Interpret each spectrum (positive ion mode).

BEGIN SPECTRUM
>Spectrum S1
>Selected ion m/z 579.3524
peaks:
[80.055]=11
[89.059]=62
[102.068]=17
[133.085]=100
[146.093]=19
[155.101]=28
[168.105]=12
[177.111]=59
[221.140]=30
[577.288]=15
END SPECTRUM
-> Best ion formula, uncertain: C32H51O9+. This scan alone may not settle the call. Retention 232 s.

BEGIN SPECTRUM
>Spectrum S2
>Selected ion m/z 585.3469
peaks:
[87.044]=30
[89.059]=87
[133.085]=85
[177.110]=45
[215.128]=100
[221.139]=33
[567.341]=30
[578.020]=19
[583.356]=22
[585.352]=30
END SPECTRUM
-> Best ion formula, uncertain: C27H53O13+. This scan alone may not settle the call. Retention 231 s.

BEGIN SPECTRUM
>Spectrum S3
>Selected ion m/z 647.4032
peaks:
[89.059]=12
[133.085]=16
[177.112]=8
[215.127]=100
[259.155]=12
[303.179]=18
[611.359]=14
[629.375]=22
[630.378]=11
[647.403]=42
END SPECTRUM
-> Formula candidates: C34H55N4O8+ 0.16. Losses from the precursor: NH3 to 630.378. Fragments with one fitting formula: 89.059 C4H9O2+. Retention 234 s.

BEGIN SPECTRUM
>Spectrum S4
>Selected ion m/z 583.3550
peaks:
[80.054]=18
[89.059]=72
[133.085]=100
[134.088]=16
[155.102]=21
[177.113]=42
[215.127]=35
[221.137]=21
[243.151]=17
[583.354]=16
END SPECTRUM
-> Fragments with one fitting formula: 89.059 C4H9O2+. Possible markers: 89.059 (polyethylene glycol unit). Retention 232 s.

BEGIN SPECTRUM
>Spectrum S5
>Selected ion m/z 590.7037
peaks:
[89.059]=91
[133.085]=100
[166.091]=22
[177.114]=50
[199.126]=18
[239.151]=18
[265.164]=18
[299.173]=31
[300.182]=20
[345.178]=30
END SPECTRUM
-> Fragments with one fitting formula: 89.059 C4H9O2+. Possible markers: 89.059 (polyethylene glycol unit). Retention 233 s.

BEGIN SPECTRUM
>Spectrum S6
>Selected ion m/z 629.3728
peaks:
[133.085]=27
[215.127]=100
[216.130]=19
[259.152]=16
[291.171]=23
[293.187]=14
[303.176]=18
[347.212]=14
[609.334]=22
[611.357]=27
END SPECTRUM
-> Likely formula C29H56O14 ([M+H]+, ion C29H57O14+). This scan alone may not settle the call. Retention 233 s.
Chance of each structure for C29H56O14 [M+H]+: C#CCOCCOCCOCCOCCOCCOCCOCCOCCOCCOCCOCCOCCOCCO, p=0.27; none of these, p=0.73
Peak assignments: 215.127 = C11H19O4+; 259.152 = C13H23O5+

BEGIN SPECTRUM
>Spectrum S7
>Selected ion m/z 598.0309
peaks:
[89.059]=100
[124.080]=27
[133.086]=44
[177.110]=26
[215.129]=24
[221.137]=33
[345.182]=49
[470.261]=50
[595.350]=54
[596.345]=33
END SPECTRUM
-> Fragments with one fitting formula: 89.059 C4H9O2+. Possible markers: 89.059 (polyethylene glycol unit). Retention 233 s.

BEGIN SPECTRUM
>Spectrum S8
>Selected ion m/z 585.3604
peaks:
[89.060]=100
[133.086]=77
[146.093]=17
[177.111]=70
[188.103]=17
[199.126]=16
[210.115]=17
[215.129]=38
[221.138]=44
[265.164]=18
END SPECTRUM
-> Fragments with one fitting formula: 89.060 C4H9O2+. Possible markers: 89.060 (polyethylene glycol unit). Retention 232 s.

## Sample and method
Source: Homo sapiens
Mass spectrometer: maXis
Study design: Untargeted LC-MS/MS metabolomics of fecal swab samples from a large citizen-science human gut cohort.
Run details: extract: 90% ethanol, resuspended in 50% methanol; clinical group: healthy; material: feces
Study: AmericanGut3K dataset
